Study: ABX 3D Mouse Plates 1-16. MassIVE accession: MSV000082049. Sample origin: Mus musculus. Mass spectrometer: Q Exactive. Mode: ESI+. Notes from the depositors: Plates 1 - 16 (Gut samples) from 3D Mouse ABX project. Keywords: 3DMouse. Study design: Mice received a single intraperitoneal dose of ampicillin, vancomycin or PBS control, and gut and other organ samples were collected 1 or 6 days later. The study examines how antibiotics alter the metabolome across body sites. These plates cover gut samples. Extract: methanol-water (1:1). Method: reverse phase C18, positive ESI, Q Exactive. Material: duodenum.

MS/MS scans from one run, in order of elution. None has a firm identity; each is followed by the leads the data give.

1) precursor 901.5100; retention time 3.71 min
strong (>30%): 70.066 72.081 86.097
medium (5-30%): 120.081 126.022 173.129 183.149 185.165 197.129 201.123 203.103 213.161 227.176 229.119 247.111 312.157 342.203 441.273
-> Fragments with one fitting formula: 173.129 C8H17N2O2+, 120.081 C8H10N+, 86.097 C5H12N+, 72.081 C4H10N+, 70.066 C4H8N+. Possible markers: 86.097 (leucine or isoleucine immonium), 70.066 (proline immonium). No formula scored well. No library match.

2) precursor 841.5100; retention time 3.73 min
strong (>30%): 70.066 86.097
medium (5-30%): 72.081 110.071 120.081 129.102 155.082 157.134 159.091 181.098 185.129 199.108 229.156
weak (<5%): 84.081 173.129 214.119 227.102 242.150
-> Fragments with one fitting formula: 157.134 C8H17N2O+, 155.082 C7H11N2O2+, 120.081 C8H10N+, 110.071 C5H8N3+, 86.097 C5H12N+, 72.081 C4H10N+, 70.066 C4H8N+. Possible markers: 120.081 (phenylalanine immonium), 86.097 (leucine or isoleucine immonium), 70.066 (proline immonium). No formula scored well. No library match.

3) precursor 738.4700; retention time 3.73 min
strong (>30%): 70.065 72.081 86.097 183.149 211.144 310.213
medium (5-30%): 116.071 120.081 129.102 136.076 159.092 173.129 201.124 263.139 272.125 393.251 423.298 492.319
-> Fragments with one fitting formula: 173.129 C8H17N2O2+, 159.092 C10H11N2+, 136.076 C8H10NO+, 120.081 C8H10N+, 116.071 C5H10NO2+, 86.097 C5H12N+, 72.081 C4H10N+, 70.065 C4H8N+. Possible markers: 120.081 (phenylalanine immonium), 86.097 (leucine or isoleucine immonium), 70.065 (proline immonium). Tentative formulas, best first: C42H64N3O8+ (score 0.08, explains 97%). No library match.
